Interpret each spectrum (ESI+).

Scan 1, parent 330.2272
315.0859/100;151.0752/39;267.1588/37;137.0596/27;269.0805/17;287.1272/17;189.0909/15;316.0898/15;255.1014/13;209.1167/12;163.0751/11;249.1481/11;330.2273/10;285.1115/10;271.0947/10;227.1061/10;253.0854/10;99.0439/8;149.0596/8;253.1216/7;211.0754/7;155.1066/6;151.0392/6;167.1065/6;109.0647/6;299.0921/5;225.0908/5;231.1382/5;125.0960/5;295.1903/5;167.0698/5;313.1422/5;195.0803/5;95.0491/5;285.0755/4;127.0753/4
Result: Likely formula C17H28O5 ([M+NH4]+, ion C17H32NO5+). RT = 3.6 min

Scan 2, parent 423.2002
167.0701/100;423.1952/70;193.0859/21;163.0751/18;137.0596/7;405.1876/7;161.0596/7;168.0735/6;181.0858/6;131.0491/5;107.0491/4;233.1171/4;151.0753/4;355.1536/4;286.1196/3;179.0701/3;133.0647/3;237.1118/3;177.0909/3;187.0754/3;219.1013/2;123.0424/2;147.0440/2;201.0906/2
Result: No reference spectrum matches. Ranked ion formulas (unconfirmed): C22H31O8+ 0.86. If C22H31O8+: main product ions: 355.1536 C21H23O5+, 233.1171 C14H17O3+, 193.0859 C11H13O3+, 181.0858 C10H13O3+, 167.0701 C9H11O3+, 163.0751 C10H11O2+, 161.0596 C10H9O2+, 151.0753 C9H11O2+, 137.0596 C8H9O2+, 131.0491 C9H7O+, 107.0491 C7H7O+. RT = 3.4 min

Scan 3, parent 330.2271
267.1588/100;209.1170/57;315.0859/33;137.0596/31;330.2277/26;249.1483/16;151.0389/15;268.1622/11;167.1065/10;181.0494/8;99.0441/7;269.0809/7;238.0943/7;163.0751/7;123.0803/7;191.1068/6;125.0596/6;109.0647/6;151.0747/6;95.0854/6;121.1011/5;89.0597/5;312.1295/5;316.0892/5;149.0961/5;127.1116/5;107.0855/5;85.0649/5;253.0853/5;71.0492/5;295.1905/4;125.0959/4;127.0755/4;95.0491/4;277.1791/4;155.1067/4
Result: Likely formula C17H28O5 ([M+NH4]+, ion C17H32NO5+). RT = 3.4 min.
Assigned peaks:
m/z 71.0492 C4H7O+
m/z 85.0649 C5H9O+
m/z 95.0491 C6H7O+
m/z 95.0854 C7H11+
m/z 99.0441 C5H7O2+
m/z 107.0855 C8H11+
m/z 109.0647 C7H9O+
m/z 123.0803 C8H11O+
m/z 125.0596 C7H9O2+
m/z 127.0755 C7H11O2+
m/z 127.1116 C8H15O+
m/z 137.0596 C8H9O2+ loss of C9H23NO3
m/z 149.0961 C10H13O+ loss of C7H19NO4
m/z 151.0389 C8H7O3+ loss of C9H25NO2
m/z 151.0747 C9H11O2+ loss of C8H21NO3
m/z 155.1067 C9H15O2+ loss of C8H17NO3
m/z 163.0751 C10H11O2+ loss of C7H21NO3
m/z 167.1065 C10H15O2+ loss of C7H17NO3
m/z 181.0494 C9H9O4+ loss of C8H23NO
m/z 249.1483 C15H21O3+ loss of C2H11NO2
m/z 267.1588 C15H23O4+ loss of C2H9NO
m/z 277.1791 C17H25O3+ loss of 2 H2O + NH3
m/z 295.1905 C17H27O4+ loss of H2O + NH3
m/z 330.2277 C17H32NO5+ (precursor)
Chance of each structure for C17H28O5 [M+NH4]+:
Arteether, CCOC1OC2OC3(C)CCC4C(C)CCC(C1C)C24OO3, p=0.23
other, p=0.77

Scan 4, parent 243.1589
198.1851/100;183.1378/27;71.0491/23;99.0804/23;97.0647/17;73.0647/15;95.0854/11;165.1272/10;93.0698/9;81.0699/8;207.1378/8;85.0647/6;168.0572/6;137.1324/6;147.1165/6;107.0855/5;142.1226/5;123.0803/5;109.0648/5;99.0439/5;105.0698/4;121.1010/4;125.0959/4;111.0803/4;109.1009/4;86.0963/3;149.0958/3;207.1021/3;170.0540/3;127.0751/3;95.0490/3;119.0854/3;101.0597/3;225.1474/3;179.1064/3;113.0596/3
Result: Likely formula C13H22O4 ([M+H]+, ion C13H23O4+). RT = 3.5 min.
Assigned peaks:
m/z 71.0491 C4H7O+ loss of C9H16O3
m/z 73.0647 C4H9O+ loss of C9H14O3
m/z 81.0699 C6H9+ loss of C7H14O4
m/z 85.0647 C5H9O+ loss of C8H14O3
m/z 93.0698 C7H9+ loss of C6H14O4
m/z 95.0854 C7H11+ loss of C6H12O4
m/z 97.0647 C6H9O+ loss of C7H14O3
m/z 99.0439 C5H7O2+ loss of C8H16O2
m/z 99.0804 C6H11O+ loss of C7H12O3
m/z 105.0698 C8H9+ loss of C5H14O4
m/z 107.0855 C8H11+ loss of C5H12O4
m/z 109.0648 C7H9O+ loss of C6H14O3
m/z 123.0803 C8H11O+ loss of C5H12O3
m/z 137.1324 C10H17+ loss of C3H6O4
m/z 147.1165 C11H15+ loss of C2H8O4
m/z 165.1272 C11H17O+ loss of C2H6O3
m/z 183.1378 C11H19O2+ loss of C2H4O2
m/z 207.1378 C13H19O2+ loss of 2 H2O

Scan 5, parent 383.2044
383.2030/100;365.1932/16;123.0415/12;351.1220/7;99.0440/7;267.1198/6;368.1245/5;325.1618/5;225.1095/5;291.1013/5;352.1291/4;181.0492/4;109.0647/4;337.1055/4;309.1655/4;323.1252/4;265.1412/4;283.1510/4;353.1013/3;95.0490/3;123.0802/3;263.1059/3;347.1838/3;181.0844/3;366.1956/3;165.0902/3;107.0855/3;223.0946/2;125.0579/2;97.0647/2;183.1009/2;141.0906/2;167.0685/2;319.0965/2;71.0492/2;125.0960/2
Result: Likely formula C18H32O7 ([M+Na]+, ion C18H32NaO7+). RT = 3.5 min.
Assigned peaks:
m/z 71.0492 C4H7O+
m/z 95.0490 C6H7O+
m/z 97.0647 C6H9O+
m/z 99.0440 C5H7O2+
m/z 107.0855 C8H11+
m/z 109.0647 C7H9O+
m/z 123.0415 C5H8NaO2+
m/z 123.0802 C8H11O+
m/z 125.0579 C5H10NaO2+
m/z 141.0906 C8H13O2+
m/z 165.0902 C10H13O2+
m/z 167.0685 C7H12NaO3+
m/z 181.0492 C9H9O4+
m/z 183.1009 C10H15O3+
m/z 223.0946 C10H16NaO4+ loss of C8H16O3
m/z 225.1095 C10H18NaO4+ loss of C8H14O3
m/z 265.1412 C13H22NaO4+ loss of C5H10O3
m/z 267.1198 C12H20NaO5+ loss of C6H12O2
m/z 283.1510 C13H24NaO5+ loss of C5H8O2
m/z 325.1618 C15H26NaO6+ loss of C3H6O
m/z 365.1932 C18H30NaO6+ loss of H2O
m/z 383.2030 C18H32NaO7+ (precursor)

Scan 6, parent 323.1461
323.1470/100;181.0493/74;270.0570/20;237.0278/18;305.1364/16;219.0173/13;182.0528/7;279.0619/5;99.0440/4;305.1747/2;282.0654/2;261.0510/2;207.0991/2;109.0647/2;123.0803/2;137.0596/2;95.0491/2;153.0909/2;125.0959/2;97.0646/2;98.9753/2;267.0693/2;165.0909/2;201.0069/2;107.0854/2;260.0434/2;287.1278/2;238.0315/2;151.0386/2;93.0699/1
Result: Likely formula C15H24O6 ([M+Na]+, ion C15H24NaO6+). RT = 3.2 min.
Assigned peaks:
m/z 99.0440 C5H7O2+
m/z 181.0493 C9H9O4+ loss of C6H15NaO2
m/z 305.1364 C15H22NaO5+ loss of H2O
m/z 323.1470 C15H24NaO6+ (precursor)

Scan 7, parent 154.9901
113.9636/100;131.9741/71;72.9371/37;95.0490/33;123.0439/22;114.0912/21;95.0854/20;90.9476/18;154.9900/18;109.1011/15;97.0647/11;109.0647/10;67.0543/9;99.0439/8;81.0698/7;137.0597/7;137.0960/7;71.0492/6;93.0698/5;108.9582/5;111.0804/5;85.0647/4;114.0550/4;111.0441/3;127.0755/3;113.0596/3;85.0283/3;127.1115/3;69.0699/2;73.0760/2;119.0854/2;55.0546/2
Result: Reads as iron adduct ion (FeC4H7N2O+). RT = 3.4 min

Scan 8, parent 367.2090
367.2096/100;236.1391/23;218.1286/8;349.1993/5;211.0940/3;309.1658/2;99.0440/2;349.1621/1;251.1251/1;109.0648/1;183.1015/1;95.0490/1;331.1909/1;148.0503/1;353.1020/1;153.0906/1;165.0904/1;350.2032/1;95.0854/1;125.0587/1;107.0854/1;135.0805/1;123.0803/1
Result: Ion formula C18H32NaO6+; adduct and structure open. RT = 3.4 min

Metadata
Source given for the study: built environment
Acquired on: Q Exactive
Surface location: door_handle_labOrOffice
Material: linoleum surface swab
Setting: office building
Extract: 50% ethanol
Method: C18 positive ESI Q Exactive Plus
Data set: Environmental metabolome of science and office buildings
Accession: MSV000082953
